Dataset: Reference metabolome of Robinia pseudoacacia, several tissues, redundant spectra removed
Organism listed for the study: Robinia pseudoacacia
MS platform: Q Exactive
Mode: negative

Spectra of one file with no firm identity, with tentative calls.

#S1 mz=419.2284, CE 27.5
over 33%: [59.0138 [C2H3O2-]]
up to 8%: [61.9882]
Result: Best ion formula, uncertain: C20H35O9-.

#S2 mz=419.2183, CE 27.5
over 33%: [419.2180 [precursor]; 304.1917 [C18H26NO3-]; 160.0768 [C10H10NO-]]
8 to 33%: [305.1945; 242.1906; 134.0976 [C9H12N-]; 114.0195 [C4H4NO3-]; 70.0298 [C3H4NO-]; 61.9883; 59.0138 [C2H3O2-]]
up to 8%: [375.2282; 286.1817 [C18H24NO2-]; 268.1707 [C18H22NO-]; 266.2040; 260.2018 [C17H26NO-]; 243.1951; 216.1399 [C14H18NO-]; 178.0880; 137.8578; 132.0818 [C9H10N-]; 125.0973 [C8H13O-]; 87.0452 [C4H7O2-]]
Result: Best ion formula, uncertain: C22H31N2O6-.

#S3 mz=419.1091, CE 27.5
over 33%: [419.1090 [precursor]]
8 to 33%: [299.1036 [C16H15N2O4-]; 281.0932 [C16H13N2O3-]; 215.1186 [C13H15N2O-]; 176.0352 [C9H6NO3-]; 147.0327 [C8H5NO2-•]; 59.0137 [C2H3O2-]]
up to 8%: [375.1198 [C18H19N2O7-]; 343.0927; 331.1304 [C17H19N2O5-]; 325.0826 [C17H13N2O5-]; 313.1198 [C17H17N2O4-]; 284.0795; 271.1085 [C15H15N2O3-]; 269.0566 [C14H9N2O4-]; 266.0685 [C12H12NO6-]; 255.1151 [C15H15N2O2-]; 253.0977 [C15H13N2O2-]; 243.1145 [C14H15N2O2-]; 243.0775 [C13H11N2O3-]; 241.0978 [C14H13N2O2-]; 240.0901 [C14H12N2O2-•]; 227.0825 [C13H11N2O2-]; 227.0459 [C12H7N2O3-]; 225.1029 [C14H13N2O-]; 225.0664 [C13H9N2O2-]; 206.0453 [C10H8NO4-]; 199.0874 [C12H11N2O-]; 191.0557 [C7H11O6-]; 175.0273 [C9H5NO3-•]; 148.0403 [C8H6NO2-]; 125.0245 [C6H5O3-]; 122.0611 [C7H8NO-]; 120.0453 [C7H6NO-]; 101.0243 [C4H5O3-]; 71.0137 [C3H3O2-]]
Result: Likely formula C19H20N2O9 ([M-H]-, ion C19H19N2O9-).

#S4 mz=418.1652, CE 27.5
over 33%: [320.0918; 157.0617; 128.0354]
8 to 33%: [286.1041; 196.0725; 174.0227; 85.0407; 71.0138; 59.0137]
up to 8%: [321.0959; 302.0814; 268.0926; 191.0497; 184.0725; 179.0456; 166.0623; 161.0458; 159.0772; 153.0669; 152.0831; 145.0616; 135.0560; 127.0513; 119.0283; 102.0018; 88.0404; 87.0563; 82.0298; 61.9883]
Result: Candidate ion formulas, none certain: C17H28N3O7S- (90% of fragment height). The first would be C17H29N3O7S as [M-H]-. If C17H28N3O7S-: fragments: 320.0918 C11H18N3O6S-, 302.0814 C11H16N3O5S-, 286.1041 C11H16N3O6-, 268.0926 C15H14N3S-, 196.0725 C8H10N3O3-, 179.0456 C8H7N2O3-, 157.0617 C6H9N2O3-, 152.0831 C7H10N3O-, 128.0354 C5H6NO3-, 127.0513 C5H7N2O2-, 102.0018 C3H4NOS-, 88.0404 C3H6NO2-, 87.0563 C3H7N2O-, 85.0407 C3H5N2O-, 71.0138 C3H3O2-, 59.0137 C2H3O2-.

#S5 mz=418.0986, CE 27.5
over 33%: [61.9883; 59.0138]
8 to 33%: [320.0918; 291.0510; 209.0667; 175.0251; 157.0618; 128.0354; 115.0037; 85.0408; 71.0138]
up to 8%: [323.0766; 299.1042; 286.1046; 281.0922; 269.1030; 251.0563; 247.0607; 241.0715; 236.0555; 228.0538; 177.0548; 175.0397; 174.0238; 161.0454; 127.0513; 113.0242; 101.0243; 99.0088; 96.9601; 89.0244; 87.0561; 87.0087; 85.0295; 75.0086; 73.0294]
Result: Low-mass fragments fit 157.0618 C6H9N2O3-, 128.0354 C5H6NO3-, 115.0037 C4H3O4-, 101.0243 C4H5O3-, 87.0087 C3H3O3-, 85.0408 C3H5N2O-, 85.0295 C4H5O2-, 75.0086 C2H3O3-, 71.0138 C3H3O2-, 59.0138 C2H3O2-.

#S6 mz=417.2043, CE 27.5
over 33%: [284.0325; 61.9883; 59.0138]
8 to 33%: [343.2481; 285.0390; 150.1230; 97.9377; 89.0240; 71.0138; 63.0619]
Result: Low-mass fragments fit 89.0240 C3H5O3-, 71.0138 C3H3O2-, 59.0138 C2H3O2-.

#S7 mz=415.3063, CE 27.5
over 33%: [59.0137 [C2H3O2-]]
up to 8%: [258.8880]
Result: Likely formula C23H44O6 ([M-H]-, ion C23H43O6-).

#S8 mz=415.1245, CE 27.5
over 33%: [193.0504 [C10H9O4-]; 134.0374 [C8H6O2-•]]
8 to 33%: [178.0270 [C9H6O4-•]; 149.0608 [C9H9O2-]; 85.0295 [C4H5O2-]; 59.0138 [C2H3O2-]]
up to 8%: [415.1234 [precursor]; 355.1054; 249.0615; 223.0458; 194.0534; 167.0350 [C8H7O4-]; 151.0399; 137.0249 [C7H5O3-]; 135.0411; 121.0295; 109.0295; 101.0245; 89.0242; 88.9877; 73.0294; 72.9930; 71.0139 [C3H3O2-]; 61.9883; 57.0343]
Result: Tentatively COc1cc(C=CC(=O)O)ccc1OC1OC(CO)C(O)C(O)C1O or a related isomer (C16H20O9, [M+CH3COO]-). Class: Organooxygen compounds.
Ranked candidates for C16H20O9 [M+CH3COO]-: COc1cc(C=CC(=O)O)ccc1OC1OC(CO)C(O)C(O)C1O, p=0.13 | COc1ccc(C=CC(=O)O)cc1OC1OC(CO)C(O)C(O)C1O, p=0.03 | none of these, p=0.84
